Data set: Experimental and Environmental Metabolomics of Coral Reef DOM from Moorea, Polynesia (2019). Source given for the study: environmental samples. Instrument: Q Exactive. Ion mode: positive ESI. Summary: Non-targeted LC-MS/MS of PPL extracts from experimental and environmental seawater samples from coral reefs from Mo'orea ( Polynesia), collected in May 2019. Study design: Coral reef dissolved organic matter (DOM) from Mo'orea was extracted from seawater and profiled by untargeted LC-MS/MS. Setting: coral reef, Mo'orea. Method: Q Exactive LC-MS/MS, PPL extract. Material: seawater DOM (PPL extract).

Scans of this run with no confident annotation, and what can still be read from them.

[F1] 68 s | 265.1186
107.086 (I=2) C8H11+ loss of C5H6N2O4
109.065 (I=3) C7H9O+ loss of C6H8N2O3
147.081 (I=3) C10H11O+ loss of C3H6N2O3
159.081 (I=3) C11H11O+ loss of C2H6N2O3
205.123 (I=3)
219.113 (I=5) C12H15N2O2+ loss of CH2O2
219.138 (I=2)
220.096 (I=3) C12H14NO3+ loss of CH3NO
221.129 (I=3) C12H17N2O2+ loss of CO2
247.109 (I=18)
247.137 (I=3)
247.144 (I=3)
248.092 (I=3) C13H14NO4+ loss of NH3
265.119 (I=100) C13H17N2O4+ (precursor)
Result: Composition C13H17N2O4+; not identified further.

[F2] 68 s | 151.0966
87.044 (I=4)
89.060 (I=100) C4H9O2+ from *CCOCCO
93.070 (I=3)
95.086 (I=4)
100.024 (I=8)
105.003 (I=4)
105.070 (I=4)
107.086 (I=10)
109.065 (I=4)
109.076 (I=11)
110.060 (I=4)
123.080 (I=4)
128.019 (I=13)
133.086 (I=4)
Result: [M+H]+ of C6H14O4, probably Triethylene glycol, OCCOCCOCCO. Class: Organooxygen compounds.
Chance of each structure for C6H14O4 [M+H]+: 0.80 Triethylene glycol, OCCOCCOCCO; 0.20 none of these

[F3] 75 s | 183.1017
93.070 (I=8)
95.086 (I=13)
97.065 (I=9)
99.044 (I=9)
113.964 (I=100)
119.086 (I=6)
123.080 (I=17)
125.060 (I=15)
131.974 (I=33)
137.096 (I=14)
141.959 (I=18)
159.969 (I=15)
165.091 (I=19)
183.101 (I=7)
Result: C10H15O3+; most likely C10H14O3 as [M+H]+. No structure assigned. Much of the strong signal is not assigned to this ion.

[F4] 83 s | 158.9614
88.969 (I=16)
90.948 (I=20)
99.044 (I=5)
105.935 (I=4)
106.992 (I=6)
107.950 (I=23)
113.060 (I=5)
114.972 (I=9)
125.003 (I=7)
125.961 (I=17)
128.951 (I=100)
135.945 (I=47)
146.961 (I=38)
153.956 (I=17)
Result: Likely inorganic or metal-containing ion.

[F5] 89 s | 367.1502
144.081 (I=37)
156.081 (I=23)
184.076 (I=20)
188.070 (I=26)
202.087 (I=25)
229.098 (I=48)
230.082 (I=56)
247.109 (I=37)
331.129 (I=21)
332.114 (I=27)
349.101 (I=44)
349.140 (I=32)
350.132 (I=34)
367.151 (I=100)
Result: Precursor loses H2O to 349.140, H2O + NH3 to 332.114, 2 H2O to 331.129. Fragments with one fitting formula: 156.081 C11H10N+, 144.081 C10H10N+.

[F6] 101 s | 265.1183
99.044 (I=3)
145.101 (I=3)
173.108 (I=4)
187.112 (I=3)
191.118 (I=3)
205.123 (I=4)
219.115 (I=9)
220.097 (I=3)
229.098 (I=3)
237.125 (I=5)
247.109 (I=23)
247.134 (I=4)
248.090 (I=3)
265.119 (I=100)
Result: Composition C13H17N2O4+; not identified further.

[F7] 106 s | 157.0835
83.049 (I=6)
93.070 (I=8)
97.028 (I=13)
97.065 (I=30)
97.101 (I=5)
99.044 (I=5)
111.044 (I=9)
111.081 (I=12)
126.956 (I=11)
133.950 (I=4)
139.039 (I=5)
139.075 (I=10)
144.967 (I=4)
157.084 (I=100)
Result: Composition C6H14NaO3+; not identified further. This ion alone may not settle the call.

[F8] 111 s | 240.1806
89.061 (I=43)
103.040 (I=8)
105.035 (I=3)
106.038 (I=3)
107.070 (I=4) C4H11O3+ loss of C6H15NO2
133.086 (I=29)
151.097 (I=5) C6H15O4+ loss of C4H11NO
164.080 (I=3)
177.113 (I=6) C8H17O4+ loss of C2H9NO
194.081 (I=2)
195.123 (I=100) C8H19O5+ loss of C2H7N
205.086 (I=2)
222.077 (I=2)
222.110 (I=4)
Result: C10H26NO5+; most likely C10H22O5 as [M+NH4]+. No structure assigned. A better scan would help confirm this.

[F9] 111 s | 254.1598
87.044 (I=100) C4H7O2+ loss of C6H17NO4
89.060 (I=24) C4H9O2+ loss of C6H15NO4
103.039 (I=32) C4H7O3+ loss of C6H17NO3
163.096 (I=72) C7H15O4+ loss of C3H9NO2
191.091 (I=30) C8H15O5+ loss of C2H9NO
194.082 (I=18)
208.098 (I=42)
208.133 (I=18)
209.103 (I=79) C8H17O6+ loss of C2H7N
219.102 (I=23)
236.092 (I=42)
236.130 (I=34)
236.164 (I=22)
237.124 (I=29)
Result: C10H24NO6+; most likely C10H20O6 as [M+NH4]+. No structure assigned.

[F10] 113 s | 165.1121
89.060 (I=49) C4H9O2+ loss of C3H8O2
91.054 (I=4)
95.049 (I=3)
103.075 (I=100) C5H11O2+ loss of C2H6O2
105.070 (I=4)
107.070 (I=3)
119.086 (I=9)
123.055 (I=5)
123.080 (I=13)
133.086 (I=4) C6H13O3+ loss of CH4O
136.076 (I=4)
137.060 (I=3)
137.096 (I=6)
147.081 (I=6)
Result: Tentatively Triethylene glycol monomethyl ether, COCCOCCOCCO or a related isomer (C7H16O4, [M+H]+).
Chance of each structure for C7H16O4 [M+H]+: 0.10 Triethylene glycol monomethyl ether, COCCOCCOCCO; 0.90 none of these

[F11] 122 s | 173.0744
93.070 (I=5) C7H9+ loss of H4N2OS
95.086 (I=10) C7H11+ loss of H2N2OS
97.065 (I=18) C6H9O+ loss of CH4N2S
99.044 (I=11)
109.065 (I=5) C7H9O+ loss of H4N2S
109.101 (I=7)
117.012 (I=16) C3H5N2OS+ loss of C4H8
127.076 (I=7)
128.107 (I=7)
145.043 (I=59) C5H9N2OS+ loss of C2H4
155.107 (I=18)
156.066 (I=5)
156.102 (I=5)
173.074 (I=100) C7H13N2OS+ (precursor)
Result: C7H13N2OS+; most likely C7H12N2OS as [M+H]+. No structure assigned.

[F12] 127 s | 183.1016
93.070 (I=15) C7H9+ loss of C3H6O3
95.049 (I=13) C6H7O+ loss of C4H8O2
95.086 (I=20) C7H11+ loss of C3H4O3
97.065 (I=14) C6H9O+ loss of C4H6O2
99.044 (I=19) C5H7O2+ loss of C5H8O
113.964 (I=100)
123.080 (I=31) C8H11O+ loss of C2H4O2
124.076 (I=41)
125.060 (I=27) C7H9O2+ loss of C3H6O
131.974 (I=33)
137.096 (I=23) C9H13O+ loss of CH2O2
141.959 (I=20)
159.969 (I=14)
165.091 (I=30) C10H13O2+ loss of H2O
Result: C10H15O3+; most likely C10H14O3 as [M+H]+. No structure assigned.

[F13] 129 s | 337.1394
176.092 (I=8) C7H14NO4+ loss of C9H7NO2
240.152 (I=5)
273.121 (I=5) C12H19NO6+•
274.107 (I=4) C15H16NO4+ loss of CH5NO2
275.138 (I=5)
277.118 (I=4) C14H17N2O4+ loss of C2H4O2
291.133 (I=11) C15H19N2O4+ loss of CH2O2
301.117 (I=12)
302.100 (I=5)
305.113 (I=5) C15H17N2O5+ loss of CH4O
319.093 (I=8)
319.129 (I=45) C16H19N2O5+ loss of H2O
320.118 (I=9)
337.140 (I=100) C16H21N2O6+ (precursor)
Result: C16H21N2O6+; most likely C16H20N2O6 as [M+H]+. No structure assigned.

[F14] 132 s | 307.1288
109.065 (I=4) C7H9O+ loss of C8H10N2O4
122.060 (I=5) C7H8NO+ loss of C8H11NO4
124.076 (I=5) C7H10NO+ loss of C8H9NO4
168.066 (I=4) C8H10NO3+ loss of C7H9NO2
219.113 (I=5) C12H15N2O2+ loss of C3H4O3
245.130 (I=8) C14H17N2O2+ loss of CH2O3
261.125 (I=8)
263.140 (I=5) C14H19N2O3+ loss of CO2
271.107 (I=5)
289.081 (I=5)
289.118 (I=25) C15H17N2O4+ loss of H2O
289.153 (I=9)
290.105 (I=5)
307.129 (I=100) C15H19N2O5+ (precursor)
Result: C15H19N2O5+; most likely C15H18N2O5 as [M+H]+. No structure assigned.

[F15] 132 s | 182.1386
89.060 (I=24) C4H9O2+ loss of C3H11NO2
103.075 (I=100) C5H11O2+ from *CCOCCOC
133.086 (I=11) C6H13O3+ loss of CH7NO
136.076 (I=2)
140.071 (I=3)
164.107 (I=2)
165.112 (I=28) C7H17O4+ loss of NH3
Result: [M+NH4]+ of C7H16O4, probably Triethylene glycol monomethyl ether, COCCOCCOCCO. Class: Organooxygen compounds.
Chance of each structure for C7H16O4 [M+NH4]+: 0.80 Triethylene glycol monomethyl ether, COCCOCCOCCO; 0.20 none of these

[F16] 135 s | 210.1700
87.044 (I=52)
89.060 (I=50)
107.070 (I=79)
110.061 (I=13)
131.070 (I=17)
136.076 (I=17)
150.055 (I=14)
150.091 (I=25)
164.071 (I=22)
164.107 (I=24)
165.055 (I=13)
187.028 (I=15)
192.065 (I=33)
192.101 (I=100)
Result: Ion formula probably C9H24NO4+.

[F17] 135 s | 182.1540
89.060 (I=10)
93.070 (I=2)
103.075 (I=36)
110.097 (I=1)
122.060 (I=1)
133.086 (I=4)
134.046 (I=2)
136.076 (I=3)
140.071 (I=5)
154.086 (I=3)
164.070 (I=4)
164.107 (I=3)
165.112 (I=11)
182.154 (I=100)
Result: Ion formula probably C11H20NO+.

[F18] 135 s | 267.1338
99.044 (I=5) C5H7O2+ loss of C8H12N2O2
105.070 (I=4) C8H9+ loss of C5H10N2O4
107.086 (I=4) C8H11+ loss of C5H8N2O4
138.091 (I=4) C8H12NO+ loss of C5H7NO3
161.096 (I=4) C11H13O+ loss of C2H6N2O3
208.097 (I=3) C11H14NO3+ loss of C2H5NO
222.112 (I=5) C12H16NO3+ loss of CH3NO
231.113 (I=5) C13H15N2O2+ loss of 2 H2O
231.139 (I=4)
249.089 (I=8)
249.124 (I=25) C13H17N2O3+ loss of H2O
249.150 (I=4)
250.106 (I=7)
267.134 (I=100) C13H19N2O4+ (precursor)
Result: Ion formula probably C13H19N2O4+.

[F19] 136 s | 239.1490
89.060 (I=100) C4H9O2+ from *CCOCCO
105.034 (I=13) C7H5O+ loss of C3H18O5
107.070 (I=2)
133.086 (I=42) C6H13O3+ from *CCOCCOCCO
151.096 (I=3)
163.075 (I=12)
177.113 (I=4)
221.129 (I=2)
Result: [M+H]+ of C10H22O6, probably pentaethylene glycol, OCCOCCOCCOCCOCCO. Class: Organooxygen compounds.
Chance of each structure for C10H22O6 [M+H]+: 0.83 pentaethylene glycol, OCCOCCOCCOCCOCCO; 0.17 none of these

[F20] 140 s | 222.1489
91.054 (I=10) C7H7+ loss of C6H13NO2
104.071 (I=4) C4H10NO2+ loss of C9H10
107.086 (I=9) C8H11+ loss of C5H9NO2
116.071 (I=16) C5H10NO2+ loss of C8H10
130.086 (I=4) C6H12NO2+ loss of C7H8
148.097 (I=4)
162.092 (I=2) C10H12NO+ loss of C3H8O
163.075 (I=2) C10H11O2+ loss of C3H9N
176.106 (I=7) C11H14NO+ loss of C2H6O
178.123 (I=2) C11H16NO+ loss of C2H4O
204.066 (I=2)
204.102 (I=9)
204.139 (I=2) C13H18NO+ loss of H2O
222.149 (I=100) C13H20NO2+ (precursor)
Result: Composition C13H20NO2+; not identified further. A better scan would help confirm this.

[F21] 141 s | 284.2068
87.044 (I=12) C4H7O2+ loss of C8H23NO4
89.060 (I=74) C4H9O2+ loss of C8H21NO4
103.039 (I=21) C4H7O3+ loss of C8H23NO3
133.086 (I=56) C6H13O3+ loss of C6H17NO3
177.112 (I=9)
203.106 (I=9)
220.098 (I=10)
221.101 (I=12)
222.113 (I=9)
239.150 (I=100) C10H23O6+ loss of C2H7N
249.113 (I=9)
266.101 (I=18)
266.141 (I=9)
267.135 (I=44)
Result: C12H30NO6+; most likely C12H26O6 as [M+NH4]+. No structure assigned. Class: Organooxygen compounds. A better scan would help confirm this.
Chance of each structure for C12H26O6 [M+NH4]+: 0.49 3,6,9,12,15-Pentaoxaheptadecan-1-ol, CCOCCOCCOCCOCCOCCO; 0.51 none of these

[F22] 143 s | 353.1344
246.114 (I=12) C14H16NO3+ loss of C2H5NO4
289.115 (I=18) C12H19NO7+•
290.103 (I=14) C15H16NO5+ loss of CH5NO2
291.134 (I=17) C15H19N2O4+ loss of CH2O3
293.112 (I=16)
307.129 (I=24) C15H19N2O5+ loss of CH2O2
308.115 (I=14)
317.111 (I=28)
318.098 (I=15) C16H16NO6+ loss of H2O + NH3
335.123 (I=90) C16H19N2O6+ loss of H2O
335.159 (I=14)
336.112 (I=31)
336.153 (I=12)
353.133 (I=100) C16H21N2O7+ (precursor)
Result: Ion formula probably C16H21N2O7+.

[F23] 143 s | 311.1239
124.076 (I=21) C7H10NO+ loss of C7H9NO5
247.106 (I=16)
248.092 (I=28) C13H14NO4+ loss of CH5NO2
249.123 (I=15) C13H17N2O3+ loss of CH2O3
265.118 (I=25) C13H17N2O4+ loss of CH2O2
266.103 (I=15) C13H16NO5+ loss of CH3NO
275.101 (I=18)
275.138 (I=23)
276.087 (I=24) C14H14NO5+ loss of H2O + NH3
293.113 (I=83) C14H17N2O5+ loss of H2O
293.149 (I=52)
294.098 (I=35) C14H16NO6+ loss of NH3
294.137 (I=22)
311.124 (I=100) C14H19N2O6+ (precursor)
Result: Tentatively NC(=O)CCC(NC(Cc1ccc(O)cc1)C(=O)O)C(=O)O or a related isomer (C14H18N2O6, [M+H]+). Class: Carboxylic acids and derivatives.
Chance of each structure for C14H18N2O6 [M+H]+: 0.17 NC(=O)CCC(NC(Cc1ccc(O)cc1)C(=O)O)C(=O)O; 0.83 none of these

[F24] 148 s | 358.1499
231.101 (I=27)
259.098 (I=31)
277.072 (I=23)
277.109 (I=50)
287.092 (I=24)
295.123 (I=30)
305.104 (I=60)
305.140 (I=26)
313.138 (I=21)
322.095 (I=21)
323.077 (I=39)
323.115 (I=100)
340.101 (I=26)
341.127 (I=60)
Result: Composition C16H24NO8+; not identified further. A better scan would help confirm this.

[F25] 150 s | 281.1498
124.076 (I=14) C7H10NO+ loss of C7H11NO3
136.062 (I=15)
162.041 (I=10)
175.112 (I=4) C12H15O+ loss of C2H6N2O3
176.107 (I=5) C11H14NO+ loss of C3H7NO3
192.103 (I=4) C11H14NO2+ loss of C3H7NO2
218.118 (I=3) C13H16NO2+ loss of CH5NO2
235.108 (I=4) C12H15N2O3+ loss of C2H6O
245.128 (I=9) C14H17N2O2+ loss of 2 H2O
263.103 (I=11)
263.139 (I=25) C14H19N2O3+ loss of H2O
264.086 (I=5)
264.123 (I=5) C14H18NO4+ loss of NH3
281.150 (I=100) C14H21N2O4+ (precursor)
Result: Ion formula probably C14H21N2O4+.

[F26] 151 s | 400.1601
114.091 (I=30)
273.113 (I=36) C16H17O4+ loss of C2H9NO5
301.108 (I=38) C17H17O5+ loss of CH9NO4
319.082 (I=30) C16H15O7+ loss of C2H11NO2
319.119 (I=48)
329.102 (I=35) C18H17O6+ loss of H9NO3
337.096 (I=30)
337.128 (I=31) C17H21O7+ loss of CH5NO2
347.075 (I=29)
347.113 (I=71) C18H19O7+ loss of 2 H2O + NH3
365.079 (I=53)
365.127 (I=100)
383.100 (I=35)
383.142 (I=35)
Result: Composition C18H26NO9+; not identified further.

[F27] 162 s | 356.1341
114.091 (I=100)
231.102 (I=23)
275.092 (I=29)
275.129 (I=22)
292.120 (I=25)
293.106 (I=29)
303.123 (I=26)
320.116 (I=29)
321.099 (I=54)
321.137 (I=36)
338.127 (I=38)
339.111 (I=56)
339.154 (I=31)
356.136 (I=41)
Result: Composition C16H22NO8+; not identified further. A better scan would help confirm this.

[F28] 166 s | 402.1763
231.102 (I=27)
275.091 (I=37) C15H15O5+ loss of C3H13NO4
285.113 (I=28) C17H17O4+ loss of CH11NO5
303.087 (I=45) C16H15O6+ loss of C2H13NO3
303.123 (I=47) C17H19O5+ loss of CH9NO4
321.097 (I=65) C16H17O7+ loss of C2H11NO2
321.134 (I=36) C17H21O6+ loss of CH7NO3
331.118 (I=39) C18H19O6+ loss of H9NO3
339.108 (I=43) C16H19O8+ loss of C2H9NO
349.092 (I=63)
349.129 (I=59) C18H21O7+ loss of 2 H2O + NH3
367.103 (I=100)
367.140 (I=59) C18H23O8+ loss of H2O + NH3
385.110 (I=45)
Result: Composition C18H28NO9+; not identified further.

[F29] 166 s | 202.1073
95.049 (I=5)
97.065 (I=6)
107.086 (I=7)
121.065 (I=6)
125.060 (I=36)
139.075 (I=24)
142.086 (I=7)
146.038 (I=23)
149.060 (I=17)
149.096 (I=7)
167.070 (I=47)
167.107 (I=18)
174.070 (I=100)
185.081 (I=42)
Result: Precursor loses NH3 to 185.081, H2O + NH3 to 167.070. Fragments with one fitting formula: 149.096 C10H13O+, 142.086 C7H12NO2+, 139.075 C8H11O2+, 125.060 C7H9O2+, 97.065 C6H9O+, 95.049 C6H7O+.
